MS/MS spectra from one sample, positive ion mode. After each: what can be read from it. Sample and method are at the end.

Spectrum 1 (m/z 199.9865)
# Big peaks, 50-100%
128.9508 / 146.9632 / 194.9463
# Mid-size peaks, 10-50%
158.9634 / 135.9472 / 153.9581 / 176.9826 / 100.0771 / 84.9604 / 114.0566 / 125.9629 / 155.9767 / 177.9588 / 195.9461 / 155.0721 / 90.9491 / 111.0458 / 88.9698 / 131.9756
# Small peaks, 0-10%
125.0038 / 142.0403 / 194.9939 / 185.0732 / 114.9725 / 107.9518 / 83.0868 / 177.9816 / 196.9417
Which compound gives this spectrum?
Reads as inorganic or metal-containing ion. Retention time: 0.8 min.

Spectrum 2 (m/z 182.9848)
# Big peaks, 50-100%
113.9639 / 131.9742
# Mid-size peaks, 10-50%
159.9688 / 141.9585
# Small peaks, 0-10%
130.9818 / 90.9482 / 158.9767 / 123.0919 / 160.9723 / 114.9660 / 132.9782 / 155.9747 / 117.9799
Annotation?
Reads as inorganic or metal-containing ion. Retention time: 0.7 min.

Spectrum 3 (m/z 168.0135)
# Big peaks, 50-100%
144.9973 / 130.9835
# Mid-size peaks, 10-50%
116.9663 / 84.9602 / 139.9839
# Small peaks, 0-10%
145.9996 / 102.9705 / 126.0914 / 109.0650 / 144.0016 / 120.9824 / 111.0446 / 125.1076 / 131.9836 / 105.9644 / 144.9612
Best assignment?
Reads as inorganic or metal-containing ion. This scan alone may not settle the call. Retention time: 0.7 min.

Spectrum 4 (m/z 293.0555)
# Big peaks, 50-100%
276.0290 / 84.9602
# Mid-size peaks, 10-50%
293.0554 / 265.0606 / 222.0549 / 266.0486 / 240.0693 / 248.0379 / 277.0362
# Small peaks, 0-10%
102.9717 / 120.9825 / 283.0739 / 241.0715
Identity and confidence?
Likely iron adduct ion: FeC10H18N2O3Na+. Retention time: 0.7 min.

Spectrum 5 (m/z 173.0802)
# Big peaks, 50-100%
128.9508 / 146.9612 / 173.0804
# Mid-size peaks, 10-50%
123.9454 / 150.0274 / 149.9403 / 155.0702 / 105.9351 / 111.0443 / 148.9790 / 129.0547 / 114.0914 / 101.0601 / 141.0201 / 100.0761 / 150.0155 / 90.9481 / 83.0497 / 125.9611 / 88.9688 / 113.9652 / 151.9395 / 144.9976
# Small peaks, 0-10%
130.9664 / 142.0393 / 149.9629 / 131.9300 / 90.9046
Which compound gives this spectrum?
Composition C8H13O4+; not identified further. Possibly formed in the source. Some main peaks are unassigned, so the spectrum may be mixed. Retention time: 0.8 min.

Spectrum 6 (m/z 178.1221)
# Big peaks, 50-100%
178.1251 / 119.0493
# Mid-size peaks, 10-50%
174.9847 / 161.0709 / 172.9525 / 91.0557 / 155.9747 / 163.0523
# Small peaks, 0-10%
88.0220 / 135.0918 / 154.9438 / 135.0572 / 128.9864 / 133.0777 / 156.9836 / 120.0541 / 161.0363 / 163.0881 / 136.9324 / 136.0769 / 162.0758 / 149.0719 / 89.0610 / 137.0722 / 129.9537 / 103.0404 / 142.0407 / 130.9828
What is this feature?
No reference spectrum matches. No confident formula. Mass differences fit C3H9N to 119.0493. Fragments with one fitting formula: 135.0918 C8H11N2+. Retention time: 0.7 min.

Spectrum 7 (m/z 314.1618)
# Big peaks, 50-100%
123.0917 [C7H11N2+ (C9H9N3O2 lost)]
# Mid-size peaks, 10-50%
149.0728 / 166.0974 [C8H12N3O+ (C8H8N2O lost)] / 149.0609 [C9H9O2+ (C7H11N5 lost)]
# Small peaks, 0-10%
216.1259 [C11H14N5+ (C5H6O2 lost)] / 124.0967 / 192.0795 / 287.0490 / 106.0665 [C7H8N+] / 271.1580 [C15H19N4O+ (HNCO lost)] / 288.0489 / 314.1635 [C16H20N5O2+ precursor]
Best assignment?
Likely formula C16H19N5O2 ([M+H]+, ion C16H20N5O2+). Retention time: 0.9 min.

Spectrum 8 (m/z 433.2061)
# Big peaks, 50-100%
155.0701
# Mid-size peaks, 10-50%
433.2064 [C20H33O10+ precursor] / 173.0807 [C8H13O4+] / 217.1068 [C10H17O5+] / 111.0443 [C6H7O2+]
# Small peaks, 0-10%
156.0735 / 389.1798 [C18H29O9+ (C2H4O lost)] / 83.0497 [C5H7O+] / 129.0545 [C6H9O3+] / 127.0753 [C7H11O2+]
Annotation?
[M+H]+ of C20H32O10; best candidate, uncertain: 1,4,7,14,17,20-hexaoxacyclohexacosane-8,13,21,26-tetrone, O=C1CCCCC(=O)OCCOCCOC(=O)CCCCC(=O)OCCOCCO1. Likely class: Carboxylic acids and derivatives. Retention time: 0.9 min.
Candidates for C20H32O10 [M+H]+, with the chance of each: 67% 1,4,7,14,17,20-hexaoxacyclohexacosane-8,13,21,26-tetrone, O=C1CCCCC(=O)OCCOCCOC(=O)CCCCC(=O)OCCOCCO1 | 33% none of these

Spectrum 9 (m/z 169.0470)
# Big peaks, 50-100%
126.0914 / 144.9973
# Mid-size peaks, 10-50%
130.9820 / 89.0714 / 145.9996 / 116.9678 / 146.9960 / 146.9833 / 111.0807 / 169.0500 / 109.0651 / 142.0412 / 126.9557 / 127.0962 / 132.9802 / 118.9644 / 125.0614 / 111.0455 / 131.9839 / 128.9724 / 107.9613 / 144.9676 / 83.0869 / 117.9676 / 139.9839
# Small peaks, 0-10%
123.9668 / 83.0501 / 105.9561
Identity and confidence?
Best ion formula, uncertain: C6H10NaO4+. This scan alone may not settle the call. Some main peaks are unassigned, so the spectrum may be mixed. Retention time: 0.8 min.

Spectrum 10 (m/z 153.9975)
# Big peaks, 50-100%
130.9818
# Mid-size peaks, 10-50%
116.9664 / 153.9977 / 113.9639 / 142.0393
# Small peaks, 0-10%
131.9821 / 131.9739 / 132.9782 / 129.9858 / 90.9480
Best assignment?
Reads as inorganic or metal-containing ion. Retention time: 0.7 min.

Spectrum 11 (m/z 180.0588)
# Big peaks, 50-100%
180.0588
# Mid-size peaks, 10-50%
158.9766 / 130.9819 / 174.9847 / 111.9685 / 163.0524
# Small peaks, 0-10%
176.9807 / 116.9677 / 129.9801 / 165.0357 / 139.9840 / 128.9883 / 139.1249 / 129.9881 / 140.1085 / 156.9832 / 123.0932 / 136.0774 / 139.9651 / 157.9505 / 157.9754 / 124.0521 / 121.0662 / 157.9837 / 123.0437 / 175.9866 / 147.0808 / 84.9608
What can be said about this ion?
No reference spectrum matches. No confident formula. Retention time: 0.9 min.

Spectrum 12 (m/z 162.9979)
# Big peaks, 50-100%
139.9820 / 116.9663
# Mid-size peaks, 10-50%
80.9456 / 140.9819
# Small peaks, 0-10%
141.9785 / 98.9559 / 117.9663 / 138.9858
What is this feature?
Reads as inorganic or metal-containing ion. Retention time: 0.9 min.

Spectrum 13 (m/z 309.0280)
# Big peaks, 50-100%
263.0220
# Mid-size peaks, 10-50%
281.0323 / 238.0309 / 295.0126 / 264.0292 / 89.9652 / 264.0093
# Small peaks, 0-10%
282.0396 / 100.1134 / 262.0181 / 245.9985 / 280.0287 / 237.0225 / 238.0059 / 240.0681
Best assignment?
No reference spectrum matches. Tentative formulas, best first: C11H9N4O5S+, score 0.29. Mass differences fit CO to 281.0323, CH2O2 to 263.0220. Fragments with one fitting formula: 100.1134 C6H14N+. Retention time: 0.8 min.

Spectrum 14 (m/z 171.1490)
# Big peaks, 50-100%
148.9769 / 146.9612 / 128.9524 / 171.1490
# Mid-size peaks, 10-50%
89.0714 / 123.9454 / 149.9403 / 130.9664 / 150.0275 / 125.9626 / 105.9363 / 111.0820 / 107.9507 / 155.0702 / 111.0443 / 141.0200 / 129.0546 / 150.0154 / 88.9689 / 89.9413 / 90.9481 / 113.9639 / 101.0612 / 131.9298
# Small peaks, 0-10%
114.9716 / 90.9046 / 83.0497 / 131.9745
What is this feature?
Best ion formula, uncertain: C9H19N2O+. This scan alone may not settle the call. Some main peaks are unassigned, so the spectrum may be mixed. Retention time: 0.7 min.

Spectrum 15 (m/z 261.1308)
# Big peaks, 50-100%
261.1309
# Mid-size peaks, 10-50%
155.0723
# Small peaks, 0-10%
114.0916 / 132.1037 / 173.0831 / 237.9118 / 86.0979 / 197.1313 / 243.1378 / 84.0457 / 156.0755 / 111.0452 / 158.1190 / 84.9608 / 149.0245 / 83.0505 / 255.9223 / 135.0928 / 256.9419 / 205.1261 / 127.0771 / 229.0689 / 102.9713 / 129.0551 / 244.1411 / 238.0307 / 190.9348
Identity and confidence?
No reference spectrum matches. No confident formula. Fragments with one fitting formula: 83.0505 C5H7O+. Retention time: 0.7 min.

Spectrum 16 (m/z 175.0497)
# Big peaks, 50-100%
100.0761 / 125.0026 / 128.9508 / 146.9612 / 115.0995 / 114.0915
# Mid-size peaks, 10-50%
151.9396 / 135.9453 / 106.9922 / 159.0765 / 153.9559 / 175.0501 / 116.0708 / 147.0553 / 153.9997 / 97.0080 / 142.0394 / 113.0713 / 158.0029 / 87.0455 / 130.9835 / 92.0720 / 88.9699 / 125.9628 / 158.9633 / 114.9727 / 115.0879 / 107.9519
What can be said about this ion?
Best ion formula, uncertain: C9H7N2O2+. Another ion of the same compound would help confirm this. Some main peaks are unassigned, so the spectrum may be mixed. Retention time: 0.7 min.

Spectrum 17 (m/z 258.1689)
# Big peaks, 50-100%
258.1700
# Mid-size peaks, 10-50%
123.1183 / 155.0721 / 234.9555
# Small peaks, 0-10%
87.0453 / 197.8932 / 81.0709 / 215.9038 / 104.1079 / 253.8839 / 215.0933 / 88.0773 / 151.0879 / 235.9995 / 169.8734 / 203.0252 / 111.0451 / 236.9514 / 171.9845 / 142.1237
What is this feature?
Best ion formula, uncertain: C13H24NO4+. Retention time: 0.9 min.

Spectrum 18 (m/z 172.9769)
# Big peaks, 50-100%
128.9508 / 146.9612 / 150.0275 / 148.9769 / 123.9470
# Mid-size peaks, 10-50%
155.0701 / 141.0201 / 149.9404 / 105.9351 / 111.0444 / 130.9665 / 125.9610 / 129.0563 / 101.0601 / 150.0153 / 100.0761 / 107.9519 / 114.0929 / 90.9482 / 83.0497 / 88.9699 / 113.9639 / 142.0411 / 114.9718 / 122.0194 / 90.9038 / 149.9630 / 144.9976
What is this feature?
Reads as inorganic or metal-containing ion. Retention time: 0.8 min.

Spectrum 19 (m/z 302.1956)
# Big peaks, 50-100%
102.0917 [C5H12NO+] / 302.1957 [C15H28NO5+ precursor]
# Mid-size peaks, 10-50%
123.1170 [C9H15+ (C6H13NO5 lost)]
# Small peaks, 0-10%
226.8938 / 103.0962 / 81.0711
What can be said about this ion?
[M+H]+ of C15H27NO5; best candidate, uncertain: CC1(C)CC(OC(=O)CCC(=O)O)CC(C)(C)N1CCO. Retention time: 0.7 min.
Candidates for C15H27NO5 [M+H]+, with the chance of each: 65% CC1(C)CC(OC(=O)CCC(=O)O)CC(C)(C)N1CCO | 5% CC1(C)CC(O)CC(C)(C)N1CCOC(=O)CCC(=O)O | 4% CCON1C(C)(C)CC(OC(=O)CCC(=O)O)CC1(C)C | 3% CC(O)N1C(C)(C)CC(OC(=O)CCC(=O)O)CC1(C)C | 23% none of these

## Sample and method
Sample origin: Homo sapiens
MS platform: Q Exactive
Preparation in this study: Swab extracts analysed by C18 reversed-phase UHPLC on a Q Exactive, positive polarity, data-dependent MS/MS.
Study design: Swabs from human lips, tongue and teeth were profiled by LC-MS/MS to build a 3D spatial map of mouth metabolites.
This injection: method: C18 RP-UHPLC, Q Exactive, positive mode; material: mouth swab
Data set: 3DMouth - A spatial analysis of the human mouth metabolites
